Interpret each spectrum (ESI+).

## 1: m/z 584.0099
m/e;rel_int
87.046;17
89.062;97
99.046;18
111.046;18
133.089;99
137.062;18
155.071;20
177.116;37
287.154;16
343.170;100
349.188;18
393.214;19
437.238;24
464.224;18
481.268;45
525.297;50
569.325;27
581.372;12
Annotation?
Fragments with one fitting formula: 111.046 C6H7O2+, 99.046 C5H7O2+, 87.046 C4H7O2+. Retention time: 282 s.

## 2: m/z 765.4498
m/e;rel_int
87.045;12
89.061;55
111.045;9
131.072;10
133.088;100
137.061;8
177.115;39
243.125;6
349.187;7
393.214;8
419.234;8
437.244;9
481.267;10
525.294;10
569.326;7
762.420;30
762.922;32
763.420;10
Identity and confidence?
Fragments with one fitting formula: 89.061 C4H9O2+, 87.045 C4H7O2+. Commonly read as 89.061 (polyethylene glycol unit), though other structures fit. Retention time: 275 s.

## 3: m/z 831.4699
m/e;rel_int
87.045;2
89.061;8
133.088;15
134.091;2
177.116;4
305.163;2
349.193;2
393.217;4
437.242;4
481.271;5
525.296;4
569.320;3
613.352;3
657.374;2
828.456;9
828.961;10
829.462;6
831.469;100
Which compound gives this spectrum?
Fragments with one fitting formula: 89.061 C4H9O2+, 87.045 C4H7O2+. Commonly read as 89.061 (polyethylene glycol unit), though other structures fit. Retention time: 279 s.

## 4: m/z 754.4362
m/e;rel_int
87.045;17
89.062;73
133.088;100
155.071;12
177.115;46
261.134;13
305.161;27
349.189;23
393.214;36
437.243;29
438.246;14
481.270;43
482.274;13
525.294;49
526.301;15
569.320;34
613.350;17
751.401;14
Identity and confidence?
Fragments with one fitting formula: 89.062 C4H9O2+, 87.045 C4H7O2+. Commonly read as 89.062 (polyethylene glycol unit), though other structures fit. Retention time: 273 s.

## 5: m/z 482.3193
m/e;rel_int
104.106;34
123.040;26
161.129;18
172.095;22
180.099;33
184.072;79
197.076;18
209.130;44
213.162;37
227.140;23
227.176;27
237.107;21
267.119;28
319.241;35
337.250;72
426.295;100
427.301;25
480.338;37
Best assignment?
Fragments with one fitting formula: 104.106 C5H14NO+. Commonly read as 104.106 (choline), though other structures fit. Retention time: 325 s.

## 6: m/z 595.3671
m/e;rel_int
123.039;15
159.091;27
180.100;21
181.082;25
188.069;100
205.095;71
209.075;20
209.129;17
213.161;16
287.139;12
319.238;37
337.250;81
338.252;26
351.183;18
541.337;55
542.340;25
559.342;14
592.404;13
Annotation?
Precursor loses 3 H2O to 541.337. Retention time: 359 s.

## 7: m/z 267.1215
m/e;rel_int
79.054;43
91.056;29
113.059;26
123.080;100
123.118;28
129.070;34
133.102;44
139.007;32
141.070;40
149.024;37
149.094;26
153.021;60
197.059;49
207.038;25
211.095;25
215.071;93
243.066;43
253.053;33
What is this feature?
Best ion formula, uncertain: C12H20NaO5+. The call may need more than this one scan. Retention time: 288 s.
Peaks:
- 149.094: C8H14NaO+ (C4H6O4 lost)
- 141.070: C11H9+ (CH11NaO5 lost)
- 133.102: C10H13+ (C2H7NaO5 lost)
- 129.070: C10H9+ (C2H11NaO5 lost)
- 123.118: C9H15+ (C3H5NaO5 lost)
- 91.056: C7H7+ (C5H13NaO5 lost)
- 79.054: C6H7+ (C6H13NaO5 lost)

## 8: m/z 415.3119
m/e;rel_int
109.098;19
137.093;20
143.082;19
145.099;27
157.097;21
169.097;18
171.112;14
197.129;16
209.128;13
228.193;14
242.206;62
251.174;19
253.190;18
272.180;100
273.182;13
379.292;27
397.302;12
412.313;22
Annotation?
Precursor loses H2O to 397.302, 2 H2O to 379.292. Retention time: 331 s.

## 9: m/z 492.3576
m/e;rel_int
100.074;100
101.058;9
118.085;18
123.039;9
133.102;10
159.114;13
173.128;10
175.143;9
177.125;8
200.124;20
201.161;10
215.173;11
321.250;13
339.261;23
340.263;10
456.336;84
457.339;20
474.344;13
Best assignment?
Precursor loses H2O to 474.344, 2 H2O to 456.336. Fragments with one fitting formula: 133.102 C10H13+. Retention time: 331 s.

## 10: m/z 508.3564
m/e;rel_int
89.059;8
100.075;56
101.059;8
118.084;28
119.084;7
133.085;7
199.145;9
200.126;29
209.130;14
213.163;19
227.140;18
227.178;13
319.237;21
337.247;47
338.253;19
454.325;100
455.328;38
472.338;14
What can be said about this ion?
Precursor loses 2 H2O to 472.338, 3 H2O to 454.325. Fragments with one fitting formula: 89.059 C4H9O2+. Retention time: 328 s.

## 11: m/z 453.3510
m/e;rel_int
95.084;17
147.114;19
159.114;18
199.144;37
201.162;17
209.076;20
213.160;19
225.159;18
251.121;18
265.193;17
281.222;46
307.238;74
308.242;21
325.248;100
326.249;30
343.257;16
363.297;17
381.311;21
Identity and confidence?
Unassigned. Retention time: 354 s.

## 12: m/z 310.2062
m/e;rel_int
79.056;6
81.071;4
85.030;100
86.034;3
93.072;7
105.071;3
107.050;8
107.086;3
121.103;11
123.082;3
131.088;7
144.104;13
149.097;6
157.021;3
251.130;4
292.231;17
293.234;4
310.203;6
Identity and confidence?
Fragments with one fitting formula: 144.104 C7H14NO2+, 85.030 C4H5O2+, 79.056 C6H7+. Retention time: 278 s.

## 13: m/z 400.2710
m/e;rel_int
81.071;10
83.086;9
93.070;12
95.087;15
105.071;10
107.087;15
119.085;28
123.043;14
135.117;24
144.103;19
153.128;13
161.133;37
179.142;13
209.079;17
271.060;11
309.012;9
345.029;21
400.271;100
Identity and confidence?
C21H38NO6+; most likely C21H37NO6 as [M+H]+. No structure assigned. This scan alone may not settle the call. Retention time: 290 s.
Peaks:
- 400.271: C21H38NO6+ precursor
- 179.142: C12H19O+
- 161.133: C12H17+
- 153.128: C10H17O+
- 144.103: C7H14NO2+
- 135.117: C10H15+
- 119.085: C9H11+
- 107.087: C8H11+
- 105.071: C8H9+
- 95.087: C7H11+
- 93.070: C7H9+
- 83.086: C6H11+
- 81.071: C6H9+

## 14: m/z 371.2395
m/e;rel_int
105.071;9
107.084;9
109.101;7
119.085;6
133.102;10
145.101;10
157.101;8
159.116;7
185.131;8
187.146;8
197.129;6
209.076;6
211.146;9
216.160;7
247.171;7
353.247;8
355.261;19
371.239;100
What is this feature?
C18H36NaO6+; most likely C18H36O6 as [M+Na]+. No structure assigned. Another ion of the same compound would help confirm this. Retention time: 292 s.
Peaks:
- 371.239: C18H36NaO6+ precursor
- 247.171: C16H23O2+ (C2H13NaO4 lost)
- 157.101: C12H13+
- 133.102: C10H13+
- 119.085: C9H11+
- 109.101: C8H13+
- 105.071: C8H9+

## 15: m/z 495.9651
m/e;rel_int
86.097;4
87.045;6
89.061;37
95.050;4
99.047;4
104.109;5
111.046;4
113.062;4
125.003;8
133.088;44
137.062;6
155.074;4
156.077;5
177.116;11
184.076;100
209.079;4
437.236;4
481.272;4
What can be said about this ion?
Fragments with one fitting formula: 89.061 C4H9O2+, 87.045 C4H7O2+. Commonly read as 89.061 (polyethylene glycol unit), though other structures fit. Retention time: 274 s.

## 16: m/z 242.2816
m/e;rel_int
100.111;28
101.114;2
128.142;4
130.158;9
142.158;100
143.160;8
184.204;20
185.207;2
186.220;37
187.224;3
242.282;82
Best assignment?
Precursor loses C4H8 to 186.220. Fragments with one fitting formula: 142.158 C9H20N+, 130.158 C8H20N+, 100.111 C6H14N+. Retention time: 318 s.

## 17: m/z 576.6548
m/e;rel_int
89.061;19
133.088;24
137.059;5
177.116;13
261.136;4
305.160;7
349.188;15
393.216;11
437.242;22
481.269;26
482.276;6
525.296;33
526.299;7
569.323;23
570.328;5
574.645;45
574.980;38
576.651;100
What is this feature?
Fragments with one fitting formula: 89.061 C4H9O2+. Commonly read as 89.061 (polyethylene glycol unit), though other structures fit. Retention time: 280 s.

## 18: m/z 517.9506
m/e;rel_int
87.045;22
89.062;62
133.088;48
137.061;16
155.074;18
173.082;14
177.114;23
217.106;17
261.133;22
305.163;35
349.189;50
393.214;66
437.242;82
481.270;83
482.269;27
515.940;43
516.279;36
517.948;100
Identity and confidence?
Fragments with one fitting formula: 89.062 C4H9O2+, 87.045 C4H7O2+. Commonly read as 89.062 (polyethylene glycol unit), though other structures fit. Retention time: 274 s.

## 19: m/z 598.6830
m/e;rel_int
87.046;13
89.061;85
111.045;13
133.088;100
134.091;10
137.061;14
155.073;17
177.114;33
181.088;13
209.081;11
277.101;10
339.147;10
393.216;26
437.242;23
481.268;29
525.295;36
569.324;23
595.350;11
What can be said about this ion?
Fragments with one fitting formula: 89.061 C4H9O2+, 87.046 C4H7O2+. Commonly read as 89.061 (polyethylene glycol unit), though other structures fit. Retention time: 283 s.

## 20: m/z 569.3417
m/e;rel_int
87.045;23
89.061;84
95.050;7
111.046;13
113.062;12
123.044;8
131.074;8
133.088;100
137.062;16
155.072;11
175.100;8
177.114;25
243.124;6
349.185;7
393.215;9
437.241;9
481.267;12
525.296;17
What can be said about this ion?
Fragments with one fitting formula: 89.061 C4H9O2+, 87.045 C4H7O2+. Commonly read as 89.061 (polyethylene glycol unit), though other structures fit. Retention time: 281 s.

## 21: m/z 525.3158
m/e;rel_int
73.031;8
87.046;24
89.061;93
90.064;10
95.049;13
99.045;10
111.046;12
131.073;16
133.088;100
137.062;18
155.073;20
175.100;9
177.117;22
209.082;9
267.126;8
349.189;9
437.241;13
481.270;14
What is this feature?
Fragments with one fitting formula: 89.061 C4H9O2+, 87.046 C4H7O2+. Commonly read as 89.061 (polyethylene glycol unit), though other structures fit. Retention time: 276 s.

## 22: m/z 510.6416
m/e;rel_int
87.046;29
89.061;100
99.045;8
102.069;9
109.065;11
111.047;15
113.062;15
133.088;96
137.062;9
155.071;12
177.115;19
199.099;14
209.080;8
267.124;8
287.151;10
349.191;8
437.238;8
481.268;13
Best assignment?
Fragments with one fitting formula: 99.045 C5H7O2+, 89.061 C4H9O2+. Commonly read as 89.061 (polyethylene glycol unit), though other structures fit. Retention time: 275 s.

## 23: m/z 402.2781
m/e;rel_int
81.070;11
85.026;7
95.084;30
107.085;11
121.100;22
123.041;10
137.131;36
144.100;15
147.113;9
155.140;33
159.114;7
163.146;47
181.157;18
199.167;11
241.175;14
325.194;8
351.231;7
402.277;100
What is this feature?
Unknown. Retention time: 306 s.

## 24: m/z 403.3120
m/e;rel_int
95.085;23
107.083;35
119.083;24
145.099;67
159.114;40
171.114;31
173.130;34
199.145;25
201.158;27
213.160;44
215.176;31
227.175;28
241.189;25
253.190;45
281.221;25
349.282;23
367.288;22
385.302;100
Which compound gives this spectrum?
Precursor loses H2O to 385.302, 3 H2O to 349.282. Retention time: 336 s.

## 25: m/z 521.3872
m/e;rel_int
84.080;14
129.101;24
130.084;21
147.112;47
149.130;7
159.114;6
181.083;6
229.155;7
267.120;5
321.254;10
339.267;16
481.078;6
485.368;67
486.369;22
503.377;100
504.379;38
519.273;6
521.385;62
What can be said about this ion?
Precursor loses H2O to 503.377, 2 H2O to 485.368. Fragments with one fitting formula: 147.112 C6H15N2O2+, 84.080 C5H10N+. Retention time: 312 s.

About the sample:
Species: Homo sapiens
Instrument: maXis
Study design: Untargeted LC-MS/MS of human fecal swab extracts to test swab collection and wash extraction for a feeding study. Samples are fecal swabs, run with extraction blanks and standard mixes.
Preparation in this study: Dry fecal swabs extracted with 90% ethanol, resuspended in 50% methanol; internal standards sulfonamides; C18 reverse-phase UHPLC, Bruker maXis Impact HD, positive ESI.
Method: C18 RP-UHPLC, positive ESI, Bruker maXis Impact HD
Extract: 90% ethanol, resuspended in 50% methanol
Material: feces (swab extract)
Title: feeding study
MassIVE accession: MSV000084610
